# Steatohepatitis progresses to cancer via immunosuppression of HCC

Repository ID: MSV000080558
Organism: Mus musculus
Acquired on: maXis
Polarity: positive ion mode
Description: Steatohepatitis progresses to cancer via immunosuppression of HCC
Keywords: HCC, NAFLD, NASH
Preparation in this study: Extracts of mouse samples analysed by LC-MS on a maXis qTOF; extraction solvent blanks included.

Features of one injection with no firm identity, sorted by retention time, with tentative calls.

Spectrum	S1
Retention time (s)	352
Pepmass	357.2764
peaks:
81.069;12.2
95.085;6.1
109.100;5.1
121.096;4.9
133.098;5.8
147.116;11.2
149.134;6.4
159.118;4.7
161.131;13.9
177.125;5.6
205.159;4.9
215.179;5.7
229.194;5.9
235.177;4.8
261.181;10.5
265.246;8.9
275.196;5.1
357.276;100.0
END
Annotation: Ion formula probably C24H37O2+.

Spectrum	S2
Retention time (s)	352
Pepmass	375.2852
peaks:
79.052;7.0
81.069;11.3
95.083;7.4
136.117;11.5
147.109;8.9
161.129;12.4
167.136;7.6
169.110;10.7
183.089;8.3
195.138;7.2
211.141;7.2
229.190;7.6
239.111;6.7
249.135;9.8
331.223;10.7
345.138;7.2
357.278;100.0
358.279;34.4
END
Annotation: The ion is C24H39O3+. This scan alone may not settle the call.

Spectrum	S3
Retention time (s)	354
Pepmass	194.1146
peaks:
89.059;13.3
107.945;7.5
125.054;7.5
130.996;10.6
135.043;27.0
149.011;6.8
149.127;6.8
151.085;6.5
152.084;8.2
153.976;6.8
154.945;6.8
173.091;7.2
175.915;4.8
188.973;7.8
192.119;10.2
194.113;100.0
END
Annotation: Fragments with one fitting formula: 89.059 C4H9O2+.

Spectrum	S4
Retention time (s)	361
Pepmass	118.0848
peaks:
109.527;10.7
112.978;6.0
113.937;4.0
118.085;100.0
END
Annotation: Ion formula probably C5H12NO2+. This scan alone may not settle the call.

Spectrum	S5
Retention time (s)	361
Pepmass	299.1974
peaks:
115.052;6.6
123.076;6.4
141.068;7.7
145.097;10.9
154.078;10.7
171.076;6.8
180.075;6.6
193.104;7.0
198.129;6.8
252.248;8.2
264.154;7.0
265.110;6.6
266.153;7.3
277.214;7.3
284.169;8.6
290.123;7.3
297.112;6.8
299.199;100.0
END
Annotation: Ion formula probably C20H27O2+. This scan alone may not settle the call.

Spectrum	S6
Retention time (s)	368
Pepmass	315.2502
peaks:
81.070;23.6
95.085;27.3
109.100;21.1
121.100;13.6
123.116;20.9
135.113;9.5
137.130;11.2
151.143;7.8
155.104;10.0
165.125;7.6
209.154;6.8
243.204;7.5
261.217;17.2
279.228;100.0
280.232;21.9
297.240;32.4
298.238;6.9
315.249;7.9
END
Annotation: The ion is C18H35O4+. This scan alone may not settle the call.

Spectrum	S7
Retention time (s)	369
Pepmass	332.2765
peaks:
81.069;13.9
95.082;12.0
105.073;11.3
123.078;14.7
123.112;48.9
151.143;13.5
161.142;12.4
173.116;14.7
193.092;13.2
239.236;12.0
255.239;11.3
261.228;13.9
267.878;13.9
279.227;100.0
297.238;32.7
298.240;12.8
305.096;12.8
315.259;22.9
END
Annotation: Ion formula probably C18H38NO4+. This scan alone may not settle the call. Some main peaks are unassigned, so the spectrum may be mixed.

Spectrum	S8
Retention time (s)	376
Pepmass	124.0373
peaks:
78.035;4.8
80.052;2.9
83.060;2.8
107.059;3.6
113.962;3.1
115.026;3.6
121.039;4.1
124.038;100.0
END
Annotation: Likely inorganic or metal-containing ion. This scan alone may not settle the call.

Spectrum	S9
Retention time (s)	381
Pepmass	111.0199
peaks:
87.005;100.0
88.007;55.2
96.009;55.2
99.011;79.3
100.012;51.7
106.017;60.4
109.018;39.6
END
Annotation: Ion formula probably C2H8O3P+. This scan alone may not settle the call. Some main peaks are unassigned, so the spectrum may be mixed.

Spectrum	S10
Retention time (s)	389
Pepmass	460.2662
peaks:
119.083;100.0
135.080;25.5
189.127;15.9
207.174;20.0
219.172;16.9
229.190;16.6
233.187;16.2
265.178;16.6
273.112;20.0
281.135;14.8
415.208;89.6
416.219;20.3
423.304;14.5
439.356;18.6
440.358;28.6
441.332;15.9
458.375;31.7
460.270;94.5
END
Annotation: Losses from the precursor: C2H7N to 415.208.

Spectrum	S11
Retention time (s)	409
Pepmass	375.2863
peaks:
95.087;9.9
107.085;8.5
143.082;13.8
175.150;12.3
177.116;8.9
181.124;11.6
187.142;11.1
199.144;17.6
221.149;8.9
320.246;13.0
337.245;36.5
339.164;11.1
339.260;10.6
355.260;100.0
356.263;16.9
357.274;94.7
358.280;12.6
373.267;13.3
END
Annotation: The ion is C24H39O3+. This scan alone may not settle the call.

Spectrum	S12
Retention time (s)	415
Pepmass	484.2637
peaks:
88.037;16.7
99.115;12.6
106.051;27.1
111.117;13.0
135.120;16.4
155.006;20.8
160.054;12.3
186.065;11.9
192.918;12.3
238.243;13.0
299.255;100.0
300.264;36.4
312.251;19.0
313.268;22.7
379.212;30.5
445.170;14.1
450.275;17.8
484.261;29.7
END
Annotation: A weak lead: LPS 15:0, C21H42NO9P, [M+H]+. This scan alone may not settle the call.

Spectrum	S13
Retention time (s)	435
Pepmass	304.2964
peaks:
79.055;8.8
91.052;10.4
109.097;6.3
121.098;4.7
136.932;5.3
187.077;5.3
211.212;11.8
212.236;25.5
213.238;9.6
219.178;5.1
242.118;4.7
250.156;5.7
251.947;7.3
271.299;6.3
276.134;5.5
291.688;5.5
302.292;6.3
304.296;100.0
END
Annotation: Ion formula probably C21H38N+. This scan alone may not settle the call.

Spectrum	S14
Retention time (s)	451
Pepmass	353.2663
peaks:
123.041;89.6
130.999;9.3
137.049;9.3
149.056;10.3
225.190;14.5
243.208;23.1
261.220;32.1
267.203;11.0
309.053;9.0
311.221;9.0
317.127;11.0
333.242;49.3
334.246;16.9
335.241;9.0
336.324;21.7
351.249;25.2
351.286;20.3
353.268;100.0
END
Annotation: The ion is C21H37O4+. This scan alone may not settle the call.

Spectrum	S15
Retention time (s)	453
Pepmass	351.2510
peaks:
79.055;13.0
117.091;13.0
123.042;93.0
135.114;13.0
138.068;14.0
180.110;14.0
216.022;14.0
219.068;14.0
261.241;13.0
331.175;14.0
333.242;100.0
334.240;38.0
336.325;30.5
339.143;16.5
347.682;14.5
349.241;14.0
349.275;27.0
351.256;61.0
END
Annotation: Ion formula probably C21H35O4+. This scan alone may not settle the call. Some main peaks are unassigned, so the spectrum may be mixed.

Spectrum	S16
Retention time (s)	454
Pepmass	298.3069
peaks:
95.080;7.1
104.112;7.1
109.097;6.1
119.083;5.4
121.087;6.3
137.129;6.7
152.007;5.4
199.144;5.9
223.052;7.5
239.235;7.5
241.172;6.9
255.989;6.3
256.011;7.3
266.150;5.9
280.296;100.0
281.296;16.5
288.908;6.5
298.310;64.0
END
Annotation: Ion formula probably C19H40NO+. This scan alone may not settle the call.

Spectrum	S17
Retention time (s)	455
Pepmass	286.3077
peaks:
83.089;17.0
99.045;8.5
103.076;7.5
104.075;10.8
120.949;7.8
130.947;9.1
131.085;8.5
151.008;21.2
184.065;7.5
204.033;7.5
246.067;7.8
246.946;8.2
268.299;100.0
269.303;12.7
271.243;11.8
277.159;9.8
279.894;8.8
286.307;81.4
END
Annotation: Likely the lipid SPB 18:0;O (C18H39NO, [M+H]+). This scan alone may not settle the call.

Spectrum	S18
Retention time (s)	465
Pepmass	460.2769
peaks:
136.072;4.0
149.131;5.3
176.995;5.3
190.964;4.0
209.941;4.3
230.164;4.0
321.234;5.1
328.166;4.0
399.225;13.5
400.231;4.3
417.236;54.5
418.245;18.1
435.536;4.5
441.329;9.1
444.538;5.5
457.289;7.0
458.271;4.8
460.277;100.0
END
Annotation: A weak lead: LPE O-16:1, C21H44NO6P, [M+Na]+. This scan alone may not settle the call.

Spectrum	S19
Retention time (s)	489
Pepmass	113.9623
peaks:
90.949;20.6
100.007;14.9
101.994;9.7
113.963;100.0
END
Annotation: Reads as iron adduct ion (FeC2H4NO+). This scan alone may not settle the call.

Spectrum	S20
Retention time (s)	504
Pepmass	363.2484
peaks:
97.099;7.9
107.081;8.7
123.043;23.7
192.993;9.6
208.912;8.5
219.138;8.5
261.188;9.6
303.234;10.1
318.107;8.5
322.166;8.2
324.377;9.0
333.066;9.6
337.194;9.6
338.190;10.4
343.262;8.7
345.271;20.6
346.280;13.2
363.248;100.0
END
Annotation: Ion formula probably C20H36NaO4+. This scan alone may not settle the call.

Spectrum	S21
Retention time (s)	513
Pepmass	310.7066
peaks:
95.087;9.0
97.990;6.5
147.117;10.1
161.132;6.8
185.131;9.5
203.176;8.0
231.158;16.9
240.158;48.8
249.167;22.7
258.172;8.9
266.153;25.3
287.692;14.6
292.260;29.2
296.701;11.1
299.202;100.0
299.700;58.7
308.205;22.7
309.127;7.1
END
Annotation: Fragments with one fitting formula: 95.087 C7H11+.

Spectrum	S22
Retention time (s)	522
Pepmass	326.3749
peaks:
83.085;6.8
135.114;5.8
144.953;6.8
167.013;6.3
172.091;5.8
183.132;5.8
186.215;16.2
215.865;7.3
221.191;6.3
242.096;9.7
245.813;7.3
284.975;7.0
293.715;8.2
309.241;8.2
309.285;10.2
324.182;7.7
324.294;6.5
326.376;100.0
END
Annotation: Ion formula probably C22H48N+. This scan alone may not settle the call.

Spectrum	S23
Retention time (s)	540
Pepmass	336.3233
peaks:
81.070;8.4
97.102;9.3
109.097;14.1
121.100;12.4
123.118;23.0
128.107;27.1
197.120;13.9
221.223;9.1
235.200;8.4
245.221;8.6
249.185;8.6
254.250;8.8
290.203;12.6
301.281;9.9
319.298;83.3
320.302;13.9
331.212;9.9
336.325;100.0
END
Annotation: The ion is C22H42NO+. This scan alone may not settle the call.

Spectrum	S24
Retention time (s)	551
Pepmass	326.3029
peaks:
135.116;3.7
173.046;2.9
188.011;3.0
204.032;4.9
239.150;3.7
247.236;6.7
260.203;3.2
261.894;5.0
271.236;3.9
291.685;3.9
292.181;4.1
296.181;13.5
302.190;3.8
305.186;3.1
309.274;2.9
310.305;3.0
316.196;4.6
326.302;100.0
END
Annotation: Ion formula probably C20H40NO2+. This scan alone may not settle the call.

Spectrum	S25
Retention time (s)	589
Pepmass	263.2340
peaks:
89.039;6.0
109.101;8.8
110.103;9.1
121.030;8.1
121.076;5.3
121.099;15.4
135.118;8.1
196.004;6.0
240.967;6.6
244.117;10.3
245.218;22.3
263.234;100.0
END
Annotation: The ion is C18H31O+. This scan alone may not settle the call.
